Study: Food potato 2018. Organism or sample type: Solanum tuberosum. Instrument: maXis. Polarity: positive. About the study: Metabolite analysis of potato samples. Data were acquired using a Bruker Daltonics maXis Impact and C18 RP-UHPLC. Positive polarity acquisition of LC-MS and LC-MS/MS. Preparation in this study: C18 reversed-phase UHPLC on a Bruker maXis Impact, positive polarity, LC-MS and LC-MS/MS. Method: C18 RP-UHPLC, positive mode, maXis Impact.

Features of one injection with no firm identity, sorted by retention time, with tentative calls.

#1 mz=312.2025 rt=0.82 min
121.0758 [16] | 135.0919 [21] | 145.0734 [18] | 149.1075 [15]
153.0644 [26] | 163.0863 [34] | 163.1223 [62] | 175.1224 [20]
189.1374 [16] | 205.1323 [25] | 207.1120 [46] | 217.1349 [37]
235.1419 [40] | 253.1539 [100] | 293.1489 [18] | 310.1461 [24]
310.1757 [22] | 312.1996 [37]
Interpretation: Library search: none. No formula scored well.

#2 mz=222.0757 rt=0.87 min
80.0498 [15] <C5H6N+> | 106.0654 [21] <C7H8N+> | 108.0441 [38] <C6H6NO+> | 109.0291 [24] <C6H5O2+>
109.0515 [50] | 110.0596 [25] <C6H8NO+> | 120.0437 [23] <C7H6NO+> | 120.0799 [29] <C8H10N+>
122.0592 [13] <C7H8NO+> | 134.0590 [42] <C8H8NO+> | 137.1069 [37] | 148.0752 [87] <C9H10NO+>
159.0909 [32] | 160.0988 [100] | 161.1048 [20] | 176.0707 [90] <C10H10NO2+>
194.0807 [17] <C10H12NO3+> | 222.0766 [17] <C11H12NO4+ precursor>
Interpretation: Likely formula C11H11NO4 ([M+H]+, ion C11H12NO4+). (p = 0.83).
Structure candidates for C11H11NO4 [M+H]+, most likely first: 1-(4-hydroxyphenyl)-5-oxopyrrolidine-2-carboxylic acid, O=C(O)C1CCC(=O)N1c1ccc(O)cc1: 37%; something else: 63%

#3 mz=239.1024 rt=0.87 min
134.0951 [51] <C9H12N+> | 135.0917 [31] | 136.0751 [44] <C8H10NO+> | 139.0853 [29] <C7H11N2O+>
146.0596 [30] <C9H8NO+> | 147.0663 [28] <C6H11O4+> | 148.0747 [48] <C9H10NO+> | 149.1060 [28]
162.0919 [34] <C10H12NO+> | 164.0337 [100] <C8H6NO3+> | 175.1227 [31] | 178.0864 [29] <C10H12NO2+>
179.1166 [49] | 192.0649 [58] <C10H10NO3+> | 193.1323 [47] | 194.0810 [44] <C10H12NO3+>
237.1239 [38] | 237.1604 [31]
Interpretation: Likely formula C11H14N2O4 ([M+H]+, ion C11H15N2O4+). (p = 0.76)

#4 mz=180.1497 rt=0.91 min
107.0596 [16] <C6H7N2+> | 108.0678 [100] | 109.0757 [93] <C6H9N2+> | 120.0804 [9] <C8H10N+>
121.0753 [58] <C7H9N2+> | 122.0832 [17] | 123.0910 [37] <C7H11N2+> | 125.0702 [10]
131.0601 [15] | 132.0690 [45] | 133.0757 [19] | 135.0908 [16]
137.1079 [16] <C8H13N2+> | 145.0781 [14] | 147.0897 [43] | 163.1223 [38] <C10H15N2+>
164.0720 [10] | 165.1038 [14]
Interpretation: Likely formula C10H17N3 ([M+H]+, ion C10H18N3+). (p = 0.83)

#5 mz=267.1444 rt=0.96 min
94.0648 [29] <C6H8N+> | 114.1033 [14] | 122.0601 [17] <C7H8NO+> | 133.0761 [15] <C8H9N2+>
134.0962 [83] <C9H12N+> | 135.0919 [34] | 136.1114 [100] <C9H14N+> | 137.1111 [14]
138.0547 [16] <C7H8NO2+> | 148.0748 [19] <C9H10NO+> | 159.0917 [17] <C10H11N2+> | 161.1065 [23] <C10H13N2+>
165.1010 [17] <C9H13N2O+> | 179.1175 [30] <C10H15N2O+> | 180.1018 [57] <C10H14NO2+> | 207.1128 [24] <C11H15N2O2+>
251.1412 [14] | 265.1557 [20]
Interpretation: Tentative composition C12H19N4O3+. This scan alone may not settle the call. (p = 0.72)

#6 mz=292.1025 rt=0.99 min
72.0812 [17] <C4H10N+> | 111.0074 [36] <C5H3O3+> | 118.0862 [11] <C5H12NO2+> | 129.0176 [35] <C5H5O4+>
135.0920 [12] | 139.0024 [56] | 157.0109 [13] | 161.1063 [11]
162.1000 [21] | 182.0808 [100] <C9H12NO3+> | 205.0978 [11] | 210.0753 [25] <C10H12NO4+>
228.0858 [13] <C10H14NO5+> | 228.1125 [12] | 230.1280 [15] | 231.1140 [10]
274.1200 [17] | 290.1504 [19]
Interpretation: Likely formula C11H17NO8 ([M+H]+, ion C11H18NO8+). This scan alone may not settle the call. (p = 0.73).
Structure candidates for C11H17NO8 [M+H]+, most likely first: CC(C)C(NC(=O)CC(O)(CC(=O)O)C(=O)O)C(=O)O (in silico): 7%; CC(C)C(NC(=O)C(O)(CC(=O)O)CC(=O)O)C(=O)O (in silico): 6%; something else: 87%

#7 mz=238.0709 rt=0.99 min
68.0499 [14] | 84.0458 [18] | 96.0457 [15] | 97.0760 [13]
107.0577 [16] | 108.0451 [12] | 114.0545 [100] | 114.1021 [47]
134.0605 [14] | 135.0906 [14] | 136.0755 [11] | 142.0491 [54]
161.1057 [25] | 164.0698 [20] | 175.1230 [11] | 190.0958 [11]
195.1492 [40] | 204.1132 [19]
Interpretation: [M+H]+ of C11H11NO5; a weak lead is O=C(CN1C(=O)CCC1C(=O)O)c1ccco1 or something close to it.

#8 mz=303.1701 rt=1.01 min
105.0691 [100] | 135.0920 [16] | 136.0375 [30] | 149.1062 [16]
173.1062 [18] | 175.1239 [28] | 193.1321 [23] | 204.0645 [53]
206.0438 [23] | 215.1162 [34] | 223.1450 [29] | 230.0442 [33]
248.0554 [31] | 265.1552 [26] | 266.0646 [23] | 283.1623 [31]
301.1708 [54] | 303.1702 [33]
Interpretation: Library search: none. No formula scored well. Losses from the precursor: HF to 283.1623.

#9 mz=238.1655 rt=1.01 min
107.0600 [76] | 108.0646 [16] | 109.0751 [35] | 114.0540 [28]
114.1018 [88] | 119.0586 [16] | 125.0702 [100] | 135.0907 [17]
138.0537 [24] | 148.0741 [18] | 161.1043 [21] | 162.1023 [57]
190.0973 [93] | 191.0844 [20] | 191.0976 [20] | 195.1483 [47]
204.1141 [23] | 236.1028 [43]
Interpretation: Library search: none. No formula scored well.

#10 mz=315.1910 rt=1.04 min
121.0650 [5] <C8H9O+> | 123.0911 [9] <C7H11N2+> | 137.1064 [22] <C8H13N2+> | 151.1226 [6] <C9H15N2+>
167.1174 [6] <C9H15N2O+> | 179.1171 [13] <C10H15N2O+> | 197.1288 [11] <C10H17N2O2+> | 208.0951 [4]
215.1381 [5] <C10H19N2O3+> | 223.1442 [18] <C12H19N2O2+> | 236.0923 [5] | 237.1593 [39] <C13H21N2O2+>
238.1620 [7] | 253.1535 [5] <C13H21N2O3+> | 267.1699 [13] <C14H23N2O3+> | 279.1700 [14] <C15H23N2O3+>
297.1804 [24] <C15H25N2O4+> | 315.1909 [100] <C15H27N2O5+ precursor>
Interpretation: Likely formula C15H26N2O5 ([M+H]+, ion C15H27N2O5+). (p = 0.77)

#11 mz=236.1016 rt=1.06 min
107.0596 [25] <C6H7N2+> | 109.0757 [18] <C6H9N2+> | 125.0702 [49] <C6H9N2O+> | 133.0751 [12] <C8H9N2+>
135.0892 [15] | 146.0581 [25] <C9H8NO+> | 147.0661 [20] | 147.0882 [14]
148.0752 [21] <C9H10NO+> | 160.1008 [11] | 162.1020 [91] <C9H12N3+> | 163.1204 [11]
172.0752 [12] | 175.0634 [23] | 175.0865 [11] <C10H11N2O+> | 190.0962 [100] <C10H12N3O+>
218.0813 [20] | 236.0982 [35]
Interpretation: Tentative composition C11H14N3O3+. (p = 0.62)

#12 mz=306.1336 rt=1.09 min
111.0436 [10] <C6H7O2+> | 121.0652 [7] <C8H9O+> | 145.0633 [6] <C10H9O+> | 147.0438 [39] <C9H7O2+>
148.0491 [5] | 149.0598 [6] <C9H9O2+> | 163.0752 [10] <C10H11O2+> | 173.0596 [26] <C11H9O2+>
177.0541 [13] <C10H9O3+> | 177.1027 [5] | 181.1336 [9] | 190.0960 [8]
191.0698 [12] <C11H11O3+> | 199.1434 [19] | 201.0546 [11] <C12H9O3+> | 219.0648 [100] <C12H11O4+>
220.0666 [12] | 236.1036 [10]
Interpretation: Tentative composition C16H20NO5+. (p = 0.87)

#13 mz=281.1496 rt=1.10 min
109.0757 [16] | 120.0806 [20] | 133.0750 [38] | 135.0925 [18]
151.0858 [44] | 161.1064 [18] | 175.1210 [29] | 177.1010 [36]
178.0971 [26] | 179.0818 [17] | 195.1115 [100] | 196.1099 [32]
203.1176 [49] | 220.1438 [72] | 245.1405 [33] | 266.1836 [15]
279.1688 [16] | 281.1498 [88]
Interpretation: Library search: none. Formula candidates: C14H21N2O4+ (score 0.88, explains 84%). The first would be C14H20N2O4 as [M+H]+. Under C14H21N2O4+: assigned ions: 203.1176 C12H15N2O+, 195.1115 C10H15N2O2+, 179.0818 C9H11N2O2+, 177.1010 C10H13N2O+, 175.1210 C11H15N2+, 161.1064 C10H13N2+, 151.0858 C8H11N2O+, 133.0750 C8H9N2+, 120.0806 C8H10N+, 109.0757 C6H9N2+.

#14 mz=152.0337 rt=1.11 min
78.0341 [48] <C5H4N+> | 96.0454 [4] <C5H6NO+> | 107.0591 [5] | 108.0440 [5] <C6H6NO+>
108.0702 [4] | 109.0729 [4] | 110.0603 [5] | 110.0844 [9]
119.0579 [5] | 121.0754 [5] | 122.0841 [7] | 123.0912 [24]
133.0734 [7] | 134.0232 [65] <C7H4NO2+> | 135.0912 [27] | 136.0978 [8]
137.0833 [8] | 152.0343 [100] <C7H6NO3+ precursor>
Interpretation: Tentative composition C7H6NO3+. (p = 0.65).
Structure candidates for C7H5NO3 [M+H]+, most likely first: 2-oxoazepine-3-carboxylic acid, O=C(O)c1ccccnc1=O: 18%; 2-Nitrosobenzoic acid, O=Nc1ccccc1C(=O)O: 4%; something else: 78%

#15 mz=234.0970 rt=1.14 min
98.0232 [23] <C4H4NO2+> | 110.0232 [30] <C5H4NO2+> | 110.0965 [30] <C7H12N+> | 124.0760 [26] <C7H10NO+>
127.0387 [69] <C6H7O3+> | 133.0746 [15] | 135.0914 [18] | 142.0863 [18] <C7H12NO2+>
147.0910 [23] | 149.0706 [14] | 151.1225 [16] | 152.0705 [100] <C8H10NO2+>
159.0899 [17] | 163.1227 [21] | 170.0794 [41] <C8H12NO3+> | 188.0920 [18] <C8H14NO4+>
214.0950 [14] | 232.1431 [20]
Interpretation: Tentative composition C9H16NO6+. (p = 0.71)
